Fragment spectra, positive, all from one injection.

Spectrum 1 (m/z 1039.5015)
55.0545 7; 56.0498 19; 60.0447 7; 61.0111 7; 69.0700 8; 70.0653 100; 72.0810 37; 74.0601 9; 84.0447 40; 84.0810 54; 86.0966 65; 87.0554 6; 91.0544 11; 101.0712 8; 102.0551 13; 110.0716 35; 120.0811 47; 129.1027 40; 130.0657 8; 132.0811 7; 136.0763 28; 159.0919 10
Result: Small ions: 159.0919 C10H11N2+, 136.0763 C8H10NO+, 132.0811 C9H10N+, 130.0657 C9H8N+, 129.1027 C6H13N2O+, 120.0811 C8H10N+, 110.0716 C5H8N3+, 102.0551 C4H8NO2+, 101.0712 C4H9N2O+, 91.0544 C7H7+, 87.0554 C3H7N2O+, 86.0966 C5H12N+, 84.0810 C5H10N+, 84.0447 C4H6NO+, 74.0601 C3H8NO+, 72.0810 C4H10N+, 70.0653 C4H8N+, 69.0700 C5H9+, 60.0447 C2H6NO+, 56.0498 C3H6N+, 55.0545 C4H7+. Often a marker: 136.0763 (tyrosine immonium), 120.0811 (phenylalanine immonium), 110.0716 (histidine immonium); isomers are possible. tR 304 s.

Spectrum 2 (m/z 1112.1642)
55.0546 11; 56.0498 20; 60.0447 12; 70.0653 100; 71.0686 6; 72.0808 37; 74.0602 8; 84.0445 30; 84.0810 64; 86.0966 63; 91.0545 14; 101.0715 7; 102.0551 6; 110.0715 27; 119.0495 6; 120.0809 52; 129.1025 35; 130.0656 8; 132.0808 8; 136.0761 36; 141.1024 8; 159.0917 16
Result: Small ions: 159.0917 C10H11N2+, 141.1024 C7H13N2O+, 136.0761 C8H10NO+, 132.0808 C9H10N+, 130.0656 C9H8N+, 129.1025 C6H13N2O+, 120.0809 C8H10N+, 110.0715 C5H8N3+, 102.0551 C4H8NO2+, 101.0715 C4H9N2O+, 91.0545 C7H7+, 86.0966 C5H12N+, 84.0810 C5H10N+, 84.0445 C4H6NO+, 74.0602 C3H8NO+, 72.0808 C4H10N+, 70.0653 C4H8N+, 60.0447 C2H6NO+, 56.0498 C3H6N+, 55.0546 C4H7+. Often a marker: 159.0917 (tryptophan immonium), 136.0761 (tyrosine immonium), 120.0809 (phenylalanine immonium); isomers are possible. tR 304 s.

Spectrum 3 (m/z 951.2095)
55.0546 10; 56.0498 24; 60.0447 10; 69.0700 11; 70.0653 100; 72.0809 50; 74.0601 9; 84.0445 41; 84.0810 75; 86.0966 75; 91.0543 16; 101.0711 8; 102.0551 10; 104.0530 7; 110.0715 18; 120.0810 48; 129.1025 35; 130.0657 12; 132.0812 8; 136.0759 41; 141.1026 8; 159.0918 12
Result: Small ions: 159.0918 C10H11N2+, 141.1026 C7H13N2O+, 136.0759 C8H10NO+, 132.0812 C9H10N+, 130.0657 C9H8N+, 129.1025 C6H13N2O+, 120.0810 C8H10N+, 110.0715 C5H8N3+, 102.0551 C4H8NO2+, 101.0711 C4H9N2O+, 91.0543 C7H7+, 86.0966 C5H12N+, 84.0810 C5H10N+, 84.0445 C4H6NO+, 74.0601 C3H8NO+, 72.0809 C4H10N+, 70.0653 C4H8N+, 69.0700 C5H9+, 60.0447 C2H6NO+, 56.0498 C3H6N+, 55.0546 C4H7+. Often a marker: 136.0759 (tyrosine immonium), 120.0810 (phenylalanine immonium), 110.0715 (histidine immonium); isomers are possible. tR 304 s.

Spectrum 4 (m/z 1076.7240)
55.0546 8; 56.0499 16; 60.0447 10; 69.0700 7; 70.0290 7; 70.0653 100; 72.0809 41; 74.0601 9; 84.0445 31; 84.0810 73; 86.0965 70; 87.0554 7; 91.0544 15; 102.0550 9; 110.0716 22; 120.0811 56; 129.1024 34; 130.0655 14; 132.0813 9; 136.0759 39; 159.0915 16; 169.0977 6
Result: Small ions: 169.0977 C8H13N2O2+, 159.0915 C10H11N2+, 136.0759 C8H10NO+, 132.0813 C9H10N+, 130.0655 C9H8N+, 129.1024 C6H13N2O+, 120.0811 C8H10N+, 110.0716 C5H8N3+, 102.0550 C4H8NO2+, 91.0544 C7H7+, 87.0554 C3H7N2O+, 86.0965 C5H12N+, 84.0810 C5H10N+, 84.0445 C4H6NO+, 74.0601 C3H8NO+, 72.0809 C4H10N+, 70.0653 C4H8N+, 70.0290 C3H4NO+, 69.0700 C5H9+, 60.0447 C2H6NO+, 56.0499 C3H6N+, 55.0546 C4H7+. Often a marker: 159.0915 (tryptophan immonium), 136.0759 (tyrosine immonium), 120.0811 (phenylalanine immonium); isomers are possible. tR 304 s.

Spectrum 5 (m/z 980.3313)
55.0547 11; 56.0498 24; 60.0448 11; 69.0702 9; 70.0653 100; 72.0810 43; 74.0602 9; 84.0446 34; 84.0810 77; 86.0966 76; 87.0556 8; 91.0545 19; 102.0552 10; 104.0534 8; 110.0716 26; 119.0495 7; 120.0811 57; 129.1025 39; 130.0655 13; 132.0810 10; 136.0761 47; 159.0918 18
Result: Small ions: 159.0918 C10H11N2+, 136.0761 C8H10NO+, 132.0810 C9H10N+, 130.0655 C9H8N+, 129.1025 C6H13N2O+, 120.0811 C8H10N+, 110.0716 C5H8N3+, 102.0552 C4H8NO2+, 91.0545 C7H7+, 87.0556 C3H7N2O+, 86.0966 C5H12N+, 84.0810 C5H10N+, 84.0446 C4H6NO+, 74.0602 C3H8NO+, 72.0810 C4H10N+, 70.0653 C4H8N+, 69.0702 C5H9+, 60.0448 C2H6NO+, 56.0498 C3H6N+, 55.0547 C4H7+. Often a marker: 159.0918 (tryptophan immonium), 136.0761 (tyrosine immonium), 120.0811 (phenylalanine immonium); isomers are possible. tR 305 s.

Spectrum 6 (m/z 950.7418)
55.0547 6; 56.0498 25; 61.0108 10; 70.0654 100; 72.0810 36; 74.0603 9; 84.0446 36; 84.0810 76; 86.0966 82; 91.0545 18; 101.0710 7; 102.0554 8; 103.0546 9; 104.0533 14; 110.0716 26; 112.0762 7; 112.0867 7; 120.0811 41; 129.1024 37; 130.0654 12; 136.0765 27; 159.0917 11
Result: Small ions: 159.0917 C10H11N2+, 130.0654 C9H8N+, 129.1024 C6H13N2O+, 120.0811 C8H10N+, 112.0867 C5H10N3+, 112.0762 C6H10NO+, 110.0716 C5H8N3+, 103.0546 C8H7+, 102.0554 C4H8NO2+, 101.0710 C4H9N2O+, 91.0545 C7H7+, 86.0966 C5H12N+, 84.0810 C5H10N+, 84.0446 C4H6NO+, 74.0603 C3H8NO+, 72.0810 C4H10N+, 70.0654 C4H8N+, 56.0498 C3H6N+, 55.0547 C4H7+. Often a marker: 120.0811 (phenylalanine immonium), 110.0716 (histidine immonium), 91.0545 (benzyl or tropylium); isomers are possible. tR 305 s.

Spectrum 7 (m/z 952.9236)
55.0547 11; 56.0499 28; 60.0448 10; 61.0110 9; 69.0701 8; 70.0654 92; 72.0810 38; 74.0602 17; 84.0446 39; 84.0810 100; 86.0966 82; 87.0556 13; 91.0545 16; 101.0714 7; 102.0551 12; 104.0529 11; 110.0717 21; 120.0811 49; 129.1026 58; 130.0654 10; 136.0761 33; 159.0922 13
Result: Small ions: 159.0922 C10H11N2+, 136.0761 C8H10NO+, 130.0654 C9H8N+, 129.1026 C6H13N2O+, 120.0811 C8H10N+, 110.0717 C5H8N3+, 102.0551 C4H8NO2+, 101.0714 C4H9N2O+, 91.0545 C7H7+, 87.0556 C3H7N2O+, 86.0966 C5H12N+, 84.0810 C5H10N+, 84.0446 C4H6NO+, 74.0602 C3H8NO+, 72.0810 C4H10N+, 70.0654 C4H8N+, 69.0701 C5H9+, 60.0448 C2H6NO+, 56.0499 C3H6N+, 55.0547 C4H7+. Often a marker: 136.0761 (tyrosine immonium), 120.0811 (phenylalanine immonium), 110.0717 (histidine immonium); isomers are possible. tR 305 s.

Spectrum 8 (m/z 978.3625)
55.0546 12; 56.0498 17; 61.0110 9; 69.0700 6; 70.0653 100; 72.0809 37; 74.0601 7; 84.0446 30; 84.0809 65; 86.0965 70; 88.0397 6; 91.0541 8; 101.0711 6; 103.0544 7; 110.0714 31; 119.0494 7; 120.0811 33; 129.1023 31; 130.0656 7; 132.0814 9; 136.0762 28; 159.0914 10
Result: Small ions: 136.0762 C8H10NO+, 132.0814 C9H10N+, 130.0656 C9H8N+, 129.1023 C6H13N2O+, 120.0811 C8H10N+, 110.0714 C5H8N3+, 103.0544 C8H7+, 101.0711 C4H9N2O+, 91.0541 C7H7+, 88.0397 C3H6NO2+, 86.0965 C5H12N+, 84.0809 C5H10N+, 84.0446 C4H6NO+, 74.0601 C3H8NO+, 72.0809 C4H10N+, 70.0653 C4H8N+, 69.0700 C5H9+, 56.0498 C3H6N+, 55.0546 C4H7+. Often a marker: 136.0762 (tyrosine immonium), 120.0811 (phenylalanine immonium), 110.0714 (histidine immonium); isomers are possible. tR 305 s.

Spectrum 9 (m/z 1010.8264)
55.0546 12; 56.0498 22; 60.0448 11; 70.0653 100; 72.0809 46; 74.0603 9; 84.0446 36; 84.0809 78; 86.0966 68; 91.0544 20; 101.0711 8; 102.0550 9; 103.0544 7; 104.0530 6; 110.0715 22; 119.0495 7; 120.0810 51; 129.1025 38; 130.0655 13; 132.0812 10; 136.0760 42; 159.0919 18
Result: Small ions: 159.0919 C10H11N2+, 136.0760 C8H10NO+, 132.0812 C9H10N+, 130.0655 C9H8N+, 129.1025 C6H13N2O+, 120.0810 C8H10N+, 110.0715 C5H8N3+, 103.0544 C8H7+, 102.0550 C4H8NO2+, 101.0711 C4H9N2O+, 91.0544 C7H7+, 86.0966 C5H12N+, 84.0809 C5H10N+, 84.0446 C4H6NO+, 74.0603 C3H8NO+, 72.0809 C4H10N+, 70.0653 C4H8N+, 60.0448 C2H6NO+, 56.0498 C3H6N+, 55.0546 C4H7+. Often a marker: 159.0919 (tryptophan immonium), 136.0760 (tyrosine immonium), 120.0810 (phenylalanine immonium); isomers are possible. tR 305 s.

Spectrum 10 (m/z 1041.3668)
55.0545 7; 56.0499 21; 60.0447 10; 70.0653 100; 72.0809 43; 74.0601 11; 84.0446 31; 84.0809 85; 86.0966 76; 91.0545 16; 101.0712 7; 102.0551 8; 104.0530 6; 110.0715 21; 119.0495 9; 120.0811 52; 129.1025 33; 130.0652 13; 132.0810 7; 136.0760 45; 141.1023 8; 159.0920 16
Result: Small ions: 159.0920 C10H11N2+, 141.1023 C7H13N2O+, 136.0760 C8H10NO+, 132.0810 C9H10N+, 130.0652 C9H8N+, 129.1025 C6H13N2O+, 120.0811 C8H10N+, 110.0715 C5H8N3+, 102.0551 C4H8NO2+, 101.0712 C4H9N2O+, 91.0545 C7H7+, 86.0966 C5H12N+, 84.0809 C5H10N+, 84.0446 C4H6NO+, 74.0601 C3H8NO+, 72.0809 C4H10N+, 70.0653 C4H8N+, 60.0447 C2H6NO+, 56.0499 C3H6N+, 55.0545 C4H7+. Often a marker: 159.0920 (tryptophan immonium), 136.0760 (tyrosine immonium), 120.0811 (phenylalanine immonium); isomers are possible. tR 306 s.

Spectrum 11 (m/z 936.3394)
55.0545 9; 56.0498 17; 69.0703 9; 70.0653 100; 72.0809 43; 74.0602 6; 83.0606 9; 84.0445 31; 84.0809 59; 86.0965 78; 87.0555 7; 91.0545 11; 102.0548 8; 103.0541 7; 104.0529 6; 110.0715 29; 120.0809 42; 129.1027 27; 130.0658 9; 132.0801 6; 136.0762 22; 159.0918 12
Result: Small ions: 159.0918 C10H11N2+, 136.0762 C8H10NO+, 130.0658 C9H8N+, 129.1027 C6H13N2O+, 120.0809 C8H10N+, 110.0715 C5H8N3+, 103.0541 C8H7+, 102.0548 C4H8NO2+, 91.0545 C7H7+, 87.0555 C3H7N2O+, 86.0965 C5H12N+, 84.0809 C5H10N+, 84.0445 C4H6NO+, 83.0606 C4H7N2+, 74.0602 C3H8NO+, 72.0809 C4H10N+, 70.0653 C4H8N+, 69.0703 C5H9+, 56.0498 C3H6N+, 55.0545 C4H7+. Often a marker: 136.0762 (tyrosine immonium), 120.0809 (phenylalanine immonium), 110.0715 (histidine immonium); isomers are possible. tR 306 s.

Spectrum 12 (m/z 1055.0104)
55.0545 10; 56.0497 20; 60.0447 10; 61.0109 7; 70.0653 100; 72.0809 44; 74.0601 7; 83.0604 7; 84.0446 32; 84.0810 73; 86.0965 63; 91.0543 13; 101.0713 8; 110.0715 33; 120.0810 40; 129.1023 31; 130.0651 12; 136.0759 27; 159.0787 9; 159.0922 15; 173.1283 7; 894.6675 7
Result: Small ions: 173.1283 C8H17N2O2+, 159.0922 C10H11N2+, 136.0759 C8H10NO+, 130.0651 C9H8N+, 129.1023 C6H13N2O+, 120.0810 C8H10N+, 110.0715 C5H8N3+, 101.0713 C4H9N2O+, 91.0543 C7H7+, 86.0965 C5H12N+, 84.0810 C5H10N+, 84.0446 C4H6NO+, 83.0604 C4H7N2+, 74.0601 C3H8NO+, 72.0809 C4H10N+, 70.0653 C4H8N+, 60.0447 C2H6NO+, 56.0497 C3H6N+, 55.0545 C4H7+. Often a marker: 159.0922 (tryptophan immonium), 136.0759 (tyrosine immonium), 120.0810 (phenylalanine immonium); isomers are possible. tR 307 s.

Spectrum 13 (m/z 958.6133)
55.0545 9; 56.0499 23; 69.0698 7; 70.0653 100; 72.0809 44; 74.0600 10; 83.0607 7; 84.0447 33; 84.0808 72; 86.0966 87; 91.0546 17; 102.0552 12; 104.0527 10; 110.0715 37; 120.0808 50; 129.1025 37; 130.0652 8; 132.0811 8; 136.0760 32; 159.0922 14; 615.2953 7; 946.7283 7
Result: Small ions: 159.0922 C10H11N2+, 136.0760 C8H10NO+, 132.0811 C9H10N+, 130.0652 C9H8N+, 129.1025 C6H13N2O+, 120.0808 C8H10N+, 110.0715 C5H8N3+, 102.0552 C4H8NO2+, 91.0546 C7H7+, 86.0966 C5H12N+, 84.0808 C5H10N+, 84.0447 C4H6NO+, 83.0607 C4H7N2+, 74.0600 C3H8NO+, 72.0809 C4H10N+, 70.0653 C4H8N+, 69.0698 C5H9+, 56.0499 C3H6N+, 55.0545 C4H7+. Often a marker: 136.0760 (tyrosine immonium), 120.0808 (phenylalanine immonium), 110.0715 (histidine immonium); isomers are possible. tR 307 s.

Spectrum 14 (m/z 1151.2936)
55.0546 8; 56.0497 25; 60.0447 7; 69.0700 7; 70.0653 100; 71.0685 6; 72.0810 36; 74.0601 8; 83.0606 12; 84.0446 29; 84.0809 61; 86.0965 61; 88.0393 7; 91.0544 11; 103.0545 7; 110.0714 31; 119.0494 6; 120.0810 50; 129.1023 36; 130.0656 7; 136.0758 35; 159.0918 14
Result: Small ions: 159.0918 C10H11N2+, 136.0758 C8H10NO+, 130.0656 C9H8N+, 129.1023 C6H13N2O+, 120.0810 C8H10N+, 110.0714 C5H8N3+, 103.0545 C8H7+, 91.0544 C7H7+, 88.0393 C3H6NO2+, 86.0965 C5H12N+, 84.0809 C5H10N+, 84.0446 C4H6NO+, 83.0606 C4H7N2+, 74.0601 C3H8NO+, 72.0810 C4H10N+, 70.0653 C4H8N+, 69.0700 C5H9+, 60.0447 C2H6NO+, 56.0497 C3H6N+, 55.0546 C4H7+. Often a marker: 136.0758 (tyrosine immonium), 120.0810 (phenylalanine immonium), 110.0714 (histidine immonium); isomers are possible. tR 307 s.

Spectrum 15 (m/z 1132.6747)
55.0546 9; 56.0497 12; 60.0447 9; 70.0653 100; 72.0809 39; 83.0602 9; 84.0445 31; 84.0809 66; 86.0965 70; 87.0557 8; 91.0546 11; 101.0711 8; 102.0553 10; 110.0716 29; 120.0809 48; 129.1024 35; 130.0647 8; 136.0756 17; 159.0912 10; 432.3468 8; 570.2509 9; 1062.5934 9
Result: Small ions: 136.0756 C8H10NO+, 129.1024 C6H13N2O+, 120.0809 C8H10N+, 110.0716 C5H8N3+, 102.0553 C4H8NO2+, 101.0711 C4H9N2O+, 91.0546 C7H7+, 87.0557 C3H7N2O+, 86.0965 C5H12N+, 84.0809 C5H10N+, 84.0445 C4H6NO+, 83.0602 C4H7N2+, 72.0809 C4H10N+, 70.0653 C4H8N+, 60.0447 C2H6NO+, 56.0497 C3H6N+, 55.0546 C4H7+. Often a marker: 136.0756 (tyrosine immonium), 120.0809 (phenylalanine immonium), 110.0716 (histidine immonium); isomers are possible. tR 308 s.

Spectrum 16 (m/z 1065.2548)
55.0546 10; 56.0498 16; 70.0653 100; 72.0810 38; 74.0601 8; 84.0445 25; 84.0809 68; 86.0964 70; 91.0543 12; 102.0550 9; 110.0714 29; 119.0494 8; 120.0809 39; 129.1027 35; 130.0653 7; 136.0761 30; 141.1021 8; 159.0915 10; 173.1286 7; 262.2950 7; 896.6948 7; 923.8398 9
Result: Small ions: 173.1286 C8H17N2O2+, 159.0915 C10H11N2+, 141.1021 C7H13N2O+, 136.0761 C8H10NO+, 130.0653 C9H8N+, 129.1027 C6H13N2O+, 120.0809 C8H10N+, 110.0714 C5H8N3+, 102.0550 C4H8NO2+, 91.0543 C7H7+, 86.0964 C5H12N+, 84.0809 C5H10N+, 84.0445 C4H6NO+, 74.0601 C3H8NO+, 72.0810 C4H10N+, 70.0653 C4H8N+, 56.0498 C3H6N+, 55.0546 C4H7+. Often a marker: 136.0761 (tyrosine immonium), 120.0809 (phenylalanine immonium), 110.0714 (histidine immonium); isomers are possible. tR 308 s.

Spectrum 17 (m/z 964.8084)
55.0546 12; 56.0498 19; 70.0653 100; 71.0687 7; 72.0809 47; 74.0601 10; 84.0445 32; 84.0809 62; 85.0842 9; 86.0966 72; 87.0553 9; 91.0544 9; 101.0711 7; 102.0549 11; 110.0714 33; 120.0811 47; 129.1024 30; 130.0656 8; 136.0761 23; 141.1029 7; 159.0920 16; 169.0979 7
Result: Small ions: 169.0979 C8H13N2O2+, 159.0920 C10H11N2+, 141.1029 C7H13N2O+, 136.0761 C8H10NO+, 130.0656 C9H8N+, 129.1024 C6H13N2O+, 120.0811 C8H10N+, 110.0714 C5H8N3+, 102.0549 C4H8NO2+, 101.0711 C4H9N2O+, 91.0544 C7H7+, 87.0553 C3H7N2O+, 86.0966 C5H12N+, 84.0809 C5H10N+, 84.0445 C4H6NO+, 74.0601 C3H8NO+, 72.0809 C4H10N+, 70.0653 C4H8N+, 56.0498 C3H6N+, 55.0546 C4H7+. Often a marker: 159.0920 (tryptophan immonium), 136.0761 (tyrosine immonium), 120.0811 (phenylalanine immonium); isomers are possible. tR 308 s.

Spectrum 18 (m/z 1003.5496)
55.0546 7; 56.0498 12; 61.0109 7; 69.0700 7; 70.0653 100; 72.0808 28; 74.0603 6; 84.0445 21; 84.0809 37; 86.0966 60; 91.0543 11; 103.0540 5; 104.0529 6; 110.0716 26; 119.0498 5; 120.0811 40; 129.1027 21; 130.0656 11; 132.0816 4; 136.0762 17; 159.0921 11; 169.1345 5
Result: Small ions: 159.0921 C10H11N2+, 136.0762 C8H10NO+, 130.0656 C9H8N+, 129.1027 C6H13N2O+, 120.0811 C8H10N+, 110.0716 C5H8N3+, 91.0543 C7H7+, 86.0966 C5H12N+, 84.0809 C5H10N+, 84.0445 C4H6NO+, 74.0603 C3H8NO+, 72.0808 C4H10N+, 70.0653 C4H8N+, 69.0700 C5H9+, 56.0498 C3H6N+, 55.0546 C4H7+. Often a marker: 136.0762 (tyrosine immonium), 120.0811 (phenylalanine immonium), 110.0716 (histidine immonium); isomers are possible. tR 308 s.

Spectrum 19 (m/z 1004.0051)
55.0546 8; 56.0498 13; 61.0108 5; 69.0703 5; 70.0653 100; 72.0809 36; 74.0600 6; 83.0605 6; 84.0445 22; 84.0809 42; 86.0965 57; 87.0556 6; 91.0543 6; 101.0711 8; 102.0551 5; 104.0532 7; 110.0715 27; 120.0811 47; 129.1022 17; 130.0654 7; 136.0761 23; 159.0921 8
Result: Small ions: 159.0921 C10H11N2+, 136.0761 C8H10NO+, 130.0654 C9H8N+, 129.1022 C6H13N2O+, 120.0811 C8H10N+, 110.0715 C5H8N3+, 101.0711 C4H9N2O+, 91.0543 C7H7+, 87.0556 C3H7N2O+, 86.0965 C5H12N+, 84.0809 C5H10N+, 84.0445 C4H6NO+, 83.0605 C4H7N2+, 74.0600 C3H8NO+, 72.0809 C4H10N+, 70.0653 C4H8N+, 56.0498 C3H6N+, 55.0546 C4H7+. Often a marker: 136.0761 (tyrosine immonium), 120.0811 (phenylalanine immonium), 110.0715 (histidine immonium); isomers are possible. tR 308 s.

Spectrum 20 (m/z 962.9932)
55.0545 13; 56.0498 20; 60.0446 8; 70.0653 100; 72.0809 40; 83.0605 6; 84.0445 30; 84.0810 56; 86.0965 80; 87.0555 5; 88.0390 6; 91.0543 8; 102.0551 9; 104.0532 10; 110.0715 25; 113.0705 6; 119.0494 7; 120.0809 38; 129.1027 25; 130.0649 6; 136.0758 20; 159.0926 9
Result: Small ions: 136.0758 C8H10NO+, 130.0649 C9H8N+, 129.1027 C6H13N2O+, 120.0809 C8H10N+, 110.0715 C5H8N3+, 102.0551 C4H8NO2+, 91.0543 C7H7+, 88.0390 C3H6NO2+, 87.0555 C3H7N2O+, 86.0965 C5H12N+, 84.0810 C5H10N+, 84.0445 C4H6NO+, 83.0605 C4H7N2+, 72.0809 C4H10N+, 70.0653 C4H8N+, 60.0446 C2H6NO+, 56.0498 C3H6N+, 55.0545 C4H7+. Often a marker: 136.0758 (tyrosine immonium), 120.0809 (phenylalanine immonium), 110.0715 (histidine immonium); isomers are possible. tR 309 s.

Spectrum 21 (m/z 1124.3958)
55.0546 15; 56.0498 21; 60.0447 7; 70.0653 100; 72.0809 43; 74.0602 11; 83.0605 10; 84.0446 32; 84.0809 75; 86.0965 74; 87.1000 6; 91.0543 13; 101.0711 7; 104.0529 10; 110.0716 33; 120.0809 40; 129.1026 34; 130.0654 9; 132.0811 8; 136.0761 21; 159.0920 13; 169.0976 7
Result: Small ions: 169.0976 C8H13N2O2+, 159.0920 C10H11N2+, 136.0761 C8H10NO+, 132.0811 C9H10N+, 130.0654 C9H8N+, 129.1026 C6H13N2O+, 120.0809 C8H10N+, 110.0716 C5H8N3+, 101.0711 C4H9N2O+, 91.0543 C7H7+, 86.0965 C5H12N+, 84.0809 C5H10N+, 84.0446 C4H6NO+, 83.0605 C4H7N2+, 74.0602 C3H8NO+, 72.0809 C4H10N+, 70.0653 C4H8N+, 60.0447 C2H6NO+, 56.0498 C3H6N+, 55.0546 C4H7+. Often a marker: 136.0761 (tyrosine immonium), 120.0809 (phenylalanine immonium), 110.0716 (histidine immonium); isomers are possible. tR 309 s.

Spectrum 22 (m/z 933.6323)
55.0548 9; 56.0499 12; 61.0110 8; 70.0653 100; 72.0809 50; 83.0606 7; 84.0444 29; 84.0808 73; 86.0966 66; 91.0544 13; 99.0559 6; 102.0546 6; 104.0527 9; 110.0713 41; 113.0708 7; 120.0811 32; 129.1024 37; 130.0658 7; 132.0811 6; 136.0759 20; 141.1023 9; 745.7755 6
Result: Small ions: 141.1023 C7H13N2O+, 136.0759 C8H10NO+, 132.0811 C9H10N+, 130.0658 C9H8N+, 129.1024 C6H13N2O+, 120.0811 C8H10N+, 113.0708 C5H9N2O+, 110.0713 C5H8N3+, 99.0559 C4H7N2O+, 91.0544 C7H7+, 86.0966 C5H12N+, 84.0808 C5H10N+, 84.0444 C4H6NO+, 83.0606 C4H7N2+, 72.0809 C4H10N+, 70.0653 C4H8N+, 56.0499 C3H6N+, 55.0548 C4H7+. Often a marker: 136.0759 (tyrosine immonium), 120.0811 (phenylalanine immonium), 110.0713 (histidine immonium); isomers are possible. tR 309 s.

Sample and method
Source: Mus musculus
Mass spectrometer: Q Exactive
This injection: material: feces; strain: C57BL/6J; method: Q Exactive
Dataset: Hyperglycemic Gut Antibiotic Resilience
Tags: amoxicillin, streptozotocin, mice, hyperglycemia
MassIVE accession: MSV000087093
